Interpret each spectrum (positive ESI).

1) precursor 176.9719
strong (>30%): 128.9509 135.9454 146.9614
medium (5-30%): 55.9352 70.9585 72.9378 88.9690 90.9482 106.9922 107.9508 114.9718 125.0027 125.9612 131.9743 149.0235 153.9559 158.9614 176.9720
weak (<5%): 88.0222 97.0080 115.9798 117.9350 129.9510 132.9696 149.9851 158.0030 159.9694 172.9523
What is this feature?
Reads as inorganic or metal-containing ion. Estimated probability 0.80. It comes off at 0.1 min.

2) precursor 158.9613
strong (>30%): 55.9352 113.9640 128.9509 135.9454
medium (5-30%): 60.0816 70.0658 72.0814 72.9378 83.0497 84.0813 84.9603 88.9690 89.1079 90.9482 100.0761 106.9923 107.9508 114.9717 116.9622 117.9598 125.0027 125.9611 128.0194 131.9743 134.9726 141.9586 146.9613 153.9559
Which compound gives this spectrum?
Reads as inorganic or metal-containing ion. Estimated probability 0.80. It comes off at 0.2 min.

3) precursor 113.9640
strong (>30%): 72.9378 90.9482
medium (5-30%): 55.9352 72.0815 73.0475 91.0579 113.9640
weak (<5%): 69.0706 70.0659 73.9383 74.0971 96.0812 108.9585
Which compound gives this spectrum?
Likely iron adduct ion: FeC2H4NO+. Estimated probability 0.97. It comes off at 0.0 min.

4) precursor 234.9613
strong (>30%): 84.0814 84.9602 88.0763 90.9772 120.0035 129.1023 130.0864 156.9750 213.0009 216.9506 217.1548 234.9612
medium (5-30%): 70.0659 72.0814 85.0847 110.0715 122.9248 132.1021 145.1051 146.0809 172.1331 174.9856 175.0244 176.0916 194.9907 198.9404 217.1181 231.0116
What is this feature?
Mass differences fit H2O to 216.9506. No formula scored well. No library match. It comes off at 0.2 min.

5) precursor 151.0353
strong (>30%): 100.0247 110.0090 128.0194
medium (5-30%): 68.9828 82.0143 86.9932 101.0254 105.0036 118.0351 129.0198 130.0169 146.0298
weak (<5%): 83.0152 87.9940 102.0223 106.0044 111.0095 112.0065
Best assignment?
Likely magnesium adduct ion: MgC5H7N2O2+. Estimated probability 0.79. It comes off at 0.2 min.

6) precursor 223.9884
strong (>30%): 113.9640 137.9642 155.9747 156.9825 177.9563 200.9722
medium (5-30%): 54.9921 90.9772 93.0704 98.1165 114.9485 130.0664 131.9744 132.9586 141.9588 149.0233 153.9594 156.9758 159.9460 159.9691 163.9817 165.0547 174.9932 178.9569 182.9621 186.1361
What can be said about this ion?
Reads as inorganic or metal-containing ion. Estimated probability 0.80. It comes off at 0.1 min.

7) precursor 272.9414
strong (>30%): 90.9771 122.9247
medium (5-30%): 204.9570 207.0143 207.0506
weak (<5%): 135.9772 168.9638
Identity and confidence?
Reads as inorganic or metal-containing ion. This scan alone may not settle the call. Estimated probability 0.78. It comes off at 0.2 min.

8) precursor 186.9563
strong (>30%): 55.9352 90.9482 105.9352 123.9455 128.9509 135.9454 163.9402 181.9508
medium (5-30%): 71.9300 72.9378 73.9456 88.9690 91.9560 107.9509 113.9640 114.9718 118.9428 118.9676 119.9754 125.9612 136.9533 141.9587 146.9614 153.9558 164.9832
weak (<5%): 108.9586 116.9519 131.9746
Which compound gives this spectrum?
Reads as inorganic or metal-containing ion. Estimated probability 0.80. It comes off at 0.1 min.

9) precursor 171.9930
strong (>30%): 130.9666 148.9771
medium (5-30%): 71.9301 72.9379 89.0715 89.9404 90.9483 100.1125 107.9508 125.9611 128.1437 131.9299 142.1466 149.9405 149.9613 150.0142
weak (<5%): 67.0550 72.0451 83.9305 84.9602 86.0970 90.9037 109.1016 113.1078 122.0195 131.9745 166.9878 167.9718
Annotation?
Reads as inorganic or metal-containing ion. Estimated probability 0.80. It comes off at 0.1 min.

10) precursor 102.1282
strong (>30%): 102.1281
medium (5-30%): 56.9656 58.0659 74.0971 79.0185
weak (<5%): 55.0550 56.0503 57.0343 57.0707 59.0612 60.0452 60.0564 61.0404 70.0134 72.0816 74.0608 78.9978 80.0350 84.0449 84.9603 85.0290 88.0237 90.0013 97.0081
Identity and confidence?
Tentatively Triethylamine, CCN(CC)CC (C6H15N, [M+H]+). It comes off at 0.1 min.

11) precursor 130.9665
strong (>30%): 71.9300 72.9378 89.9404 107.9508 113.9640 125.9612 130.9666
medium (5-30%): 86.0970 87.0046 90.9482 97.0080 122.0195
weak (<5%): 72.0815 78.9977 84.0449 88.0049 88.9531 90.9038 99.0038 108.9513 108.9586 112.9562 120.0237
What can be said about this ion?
Likely iron adduct ion: FeC2H5NO2+. Estimated probability 0.97. It comes off at 0.1 min.

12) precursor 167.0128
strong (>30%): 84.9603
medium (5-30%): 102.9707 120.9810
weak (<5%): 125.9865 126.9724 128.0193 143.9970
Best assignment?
Reads as inorganic or metal-containing ion. Estimated probability 0.80. It comes off at 0.1 min.

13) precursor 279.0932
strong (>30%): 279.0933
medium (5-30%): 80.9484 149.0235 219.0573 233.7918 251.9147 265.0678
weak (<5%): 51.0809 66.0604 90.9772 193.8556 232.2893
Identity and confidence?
Tentative composition C18H16OP+. This scan alone may not settle the call. It comes off at 0.1 min.

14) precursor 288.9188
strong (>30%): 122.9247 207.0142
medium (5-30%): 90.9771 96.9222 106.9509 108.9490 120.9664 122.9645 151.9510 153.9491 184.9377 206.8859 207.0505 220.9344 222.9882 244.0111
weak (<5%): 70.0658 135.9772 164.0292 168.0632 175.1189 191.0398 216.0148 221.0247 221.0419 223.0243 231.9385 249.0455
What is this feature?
Reads as inorganic or metal-containing ion. Estimated probability 0.80. It comes off at 0.2 min.

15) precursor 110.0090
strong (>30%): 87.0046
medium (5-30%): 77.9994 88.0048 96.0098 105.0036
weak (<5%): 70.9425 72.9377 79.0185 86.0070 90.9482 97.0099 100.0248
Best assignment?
Likely magnesium adduct ion: MgC3H4NO2+. Estimated probability 0.94. It comes off at 0.1 min.

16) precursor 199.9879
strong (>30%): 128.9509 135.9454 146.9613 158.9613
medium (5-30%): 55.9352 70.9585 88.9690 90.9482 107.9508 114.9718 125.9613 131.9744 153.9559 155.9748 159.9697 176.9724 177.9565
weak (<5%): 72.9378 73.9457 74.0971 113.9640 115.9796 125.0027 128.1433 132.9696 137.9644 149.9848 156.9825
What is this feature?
Reads as inorganic or metal-containing ion. Estimated probability 0.80. It comes off at 0.1 min.

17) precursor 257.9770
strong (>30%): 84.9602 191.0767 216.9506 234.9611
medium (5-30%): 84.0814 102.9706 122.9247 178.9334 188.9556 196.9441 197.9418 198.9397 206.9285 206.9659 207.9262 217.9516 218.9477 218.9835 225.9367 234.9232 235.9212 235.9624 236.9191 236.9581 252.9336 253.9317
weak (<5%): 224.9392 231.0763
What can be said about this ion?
Reads as inorganic or metal-containing ion. Estimated probability 0.80. It comes off at 0.2 min.

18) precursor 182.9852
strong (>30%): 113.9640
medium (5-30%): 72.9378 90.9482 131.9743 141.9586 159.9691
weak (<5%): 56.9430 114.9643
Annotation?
Reads as inorganic or metal-containing ion. Estimated probability 0.80. It comes off at 0.0 min.

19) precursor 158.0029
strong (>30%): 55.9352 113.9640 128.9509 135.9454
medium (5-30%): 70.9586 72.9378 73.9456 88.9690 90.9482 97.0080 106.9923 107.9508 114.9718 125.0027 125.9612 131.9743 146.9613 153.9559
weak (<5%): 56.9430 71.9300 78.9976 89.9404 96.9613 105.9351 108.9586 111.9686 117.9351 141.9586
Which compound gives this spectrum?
Reads as inorganic or metal-containing ion. Estimated probability 0.80. It comes off at 0.1 min.

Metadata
Source: Homo sapiens
Acquired on: Q Exactive
Study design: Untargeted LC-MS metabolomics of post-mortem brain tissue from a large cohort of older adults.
Sample metadata: material: brain tissue
Study: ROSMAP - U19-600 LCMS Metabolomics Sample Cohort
Keywords: brain
